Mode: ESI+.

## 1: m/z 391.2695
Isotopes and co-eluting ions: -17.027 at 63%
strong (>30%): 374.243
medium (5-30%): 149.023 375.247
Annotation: Ion formula probably C21H35N4O3+. Another ion of the same compound would help confirm this. It comes off at 713 s. Energy setting: 30.

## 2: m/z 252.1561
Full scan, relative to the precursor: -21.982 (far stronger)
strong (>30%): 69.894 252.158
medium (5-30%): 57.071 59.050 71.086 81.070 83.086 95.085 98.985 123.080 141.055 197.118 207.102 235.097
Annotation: The ion is C12H23NNaO3+. Another ion of the same compound would help confirm this. (p = 0.91). It comes off at 714 s. Energy setting: 30.
Peak formulas, by exact mass: 57.071: C4H9+ | 59.050: C3H7O+ | 71.086: C5H11+ | 81.070: C6H9+ | 83.086: C6H11+ | 95.085: C7H11+ | 123.080: C8H11O+ | 141.055: C7H9O3+ | 197.118: C11H17O3+ loss of CH6NNa | 252.158: precursor

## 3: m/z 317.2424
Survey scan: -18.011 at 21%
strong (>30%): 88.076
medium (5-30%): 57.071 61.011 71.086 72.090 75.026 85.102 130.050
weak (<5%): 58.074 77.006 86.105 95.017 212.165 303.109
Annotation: Small ions: 88.076 C4H10NO+, 85.102 C6H13+. Formula candidates: C16H33N2O4+ (score 0.32, explains 35%). It comes off at 713 s. Energy setting: 30.

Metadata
Species: Homo sapiens
Acquired on: Agilent 6545 QTOF
Sample: strain: MDA-MB-231; extract: 80% methanol; material: breast cancer cells; genotype: KDM2B knockdown (shKDM2B); chromatography: Reversed phase; Agilent InfityLab Poroshell 120 SB-C18 (100 x 2.1mm, 2.7um)
Project: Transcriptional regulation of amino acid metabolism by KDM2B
